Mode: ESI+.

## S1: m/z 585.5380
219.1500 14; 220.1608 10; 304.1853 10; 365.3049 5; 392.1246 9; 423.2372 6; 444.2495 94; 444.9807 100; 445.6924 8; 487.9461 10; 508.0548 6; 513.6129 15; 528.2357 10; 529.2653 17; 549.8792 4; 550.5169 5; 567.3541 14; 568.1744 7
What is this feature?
Best ion formula, uncertain: C36H70N2NaO2+. Another ion of the same compound would help confirm this. Much of the strong signal is not assigned to this ion. RT 1963 s.

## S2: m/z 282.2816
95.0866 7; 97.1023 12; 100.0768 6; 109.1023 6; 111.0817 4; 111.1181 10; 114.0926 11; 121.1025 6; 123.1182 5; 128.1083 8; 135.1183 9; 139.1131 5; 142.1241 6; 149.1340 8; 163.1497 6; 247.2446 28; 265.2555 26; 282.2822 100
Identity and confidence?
Tentatively the lipid FA 18:1 amide (C18H35NO, [M+H]+). Estimated probability 0.53. RT 1919 s.

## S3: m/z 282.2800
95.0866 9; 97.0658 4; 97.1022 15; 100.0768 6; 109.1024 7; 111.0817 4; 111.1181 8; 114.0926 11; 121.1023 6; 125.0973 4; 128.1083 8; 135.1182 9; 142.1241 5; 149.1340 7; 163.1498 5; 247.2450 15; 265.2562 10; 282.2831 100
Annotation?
Tentatively the lipid FA 18:1 amide (C18H35NO, [M+H]+). Estimated probability 0.53. RT 1859 s.

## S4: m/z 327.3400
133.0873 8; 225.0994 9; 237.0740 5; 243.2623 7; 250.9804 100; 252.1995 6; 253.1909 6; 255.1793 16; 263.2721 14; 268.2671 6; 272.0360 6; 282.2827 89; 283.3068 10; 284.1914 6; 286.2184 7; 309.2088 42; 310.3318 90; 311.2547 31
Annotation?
Best ion formula, uncertain: C20H43N2O+. A better scan would help confirm this. RT 1926 s.

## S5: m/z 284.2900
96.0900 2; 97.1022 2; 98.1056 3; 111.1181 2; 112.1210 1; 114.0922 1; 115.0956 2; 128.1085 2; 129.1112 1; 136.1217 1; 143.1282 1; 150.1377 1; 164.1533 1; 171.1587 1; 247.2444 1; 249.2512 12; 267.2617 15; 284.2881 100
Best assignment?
Neutral losses: H2O + NH3 to 249.2512. RT 1899 s.

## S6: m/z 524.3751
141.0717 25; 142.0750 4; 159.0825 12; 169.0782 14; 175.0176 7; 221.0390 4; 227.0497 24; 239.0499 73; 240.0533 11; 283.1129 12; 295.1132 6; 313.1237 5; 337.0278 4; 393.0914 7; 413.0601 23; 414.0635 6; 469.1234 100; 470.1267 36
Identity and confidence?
Composition C26H55NO7P+; not identified further. RT 1851 s.

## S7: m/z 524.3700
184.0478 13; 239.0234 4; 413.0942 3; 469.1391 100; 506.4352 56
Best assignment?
Best ion formula, uncertain: C26H55NO7P+. Much of the strong signal is not assigned to this ion. RT 1914 s.

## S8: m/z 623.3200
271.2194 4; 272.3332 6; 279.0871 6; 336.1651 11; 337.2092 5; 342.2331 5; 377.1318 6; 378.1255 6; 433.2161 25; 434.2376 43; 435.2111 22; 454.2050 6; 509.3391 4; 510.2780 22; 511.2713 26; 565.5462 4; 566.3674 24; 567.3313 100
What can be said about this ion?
Best ion formula, uncertain: C33H51O7P2+. The selected precursor is its M+2 isotope peak. RT 1918 s.

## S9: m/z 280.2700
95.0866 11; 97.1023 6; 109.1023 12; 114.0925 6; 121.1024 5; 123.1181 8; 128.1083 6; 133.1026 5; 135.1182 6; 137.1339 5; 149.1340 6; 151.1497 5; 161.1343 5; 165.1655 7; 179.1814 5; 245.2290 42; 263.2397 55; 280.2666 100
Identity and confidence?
No confident match or formula. RT 1894 s.

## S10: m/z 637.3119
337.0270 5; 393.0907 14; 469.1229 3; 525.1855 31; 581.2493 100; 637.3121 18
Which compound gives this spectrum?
Formula candidates: C29H49O15+ 0.35. Neutral losses: C4H8 to 581.2493. RT 1876 s.

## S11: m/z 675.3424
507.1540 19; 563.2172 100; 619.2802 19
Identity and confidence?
Formula candidates: C36H51O12+ 0.15. Neutral losses: C4H8 to 619.2802. RT 1843 s.

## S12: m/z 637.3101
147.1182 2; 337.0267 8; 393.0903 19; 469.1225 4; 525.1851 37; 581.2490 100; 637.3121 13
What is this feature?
Formula candidates: C29H49O15+ 0.42. Neutral losses: C4H8 to 581.2490. RT 1944 s.

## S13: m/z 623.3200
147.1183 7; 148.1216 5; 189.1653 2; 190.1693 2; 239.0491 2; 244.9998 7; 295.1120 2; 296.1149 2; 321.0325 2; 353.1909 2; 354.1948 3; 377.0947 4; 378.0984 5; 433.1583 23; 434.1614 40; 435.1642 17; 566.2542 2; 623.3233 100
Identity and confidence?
Ion C33H51O7P2+, likely [M+H]+ of C33H50O7P2; structure open. The selected precursor is its M+2 isotope peak. Estimated probability 0.74. RT 1839 s.

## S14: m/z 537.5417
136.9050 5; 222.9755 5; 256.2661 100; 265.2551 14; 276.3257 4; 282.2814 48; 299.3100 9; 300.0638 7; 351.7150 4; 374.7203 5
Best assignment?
Best ion formula, uncertain: C34H69N2O2+. A better scan would help confirm this. Estimated probability 0.55. RT 1955 s.

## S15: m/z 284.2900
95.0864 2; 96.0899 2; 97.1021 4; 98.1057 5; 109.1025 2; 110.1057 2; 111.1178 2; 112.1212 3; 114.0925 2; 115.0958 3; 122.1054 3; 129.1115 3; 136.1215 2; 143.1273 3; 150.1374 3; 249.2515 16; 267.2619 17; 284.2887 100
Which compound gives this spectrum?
Neutral losses: NH3 to 267.2619, H2O + NH3 to 249.2515. RT 1963 s.

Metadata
Species: Mus musculus
Acquired on: LTQ Orbitrap Velos
Preparation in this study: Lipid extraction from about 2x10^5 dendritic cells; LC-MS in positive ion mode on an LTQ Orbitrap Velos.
Material: dendritic cells
Treatment: West Nile virus wild type (WNV-NY)
Method: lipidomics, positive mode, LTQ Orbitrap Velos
Time: 4 h
Study: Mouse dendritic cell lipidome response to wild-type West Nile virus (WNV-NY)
Tags: omics, proteomics, West Nile virus
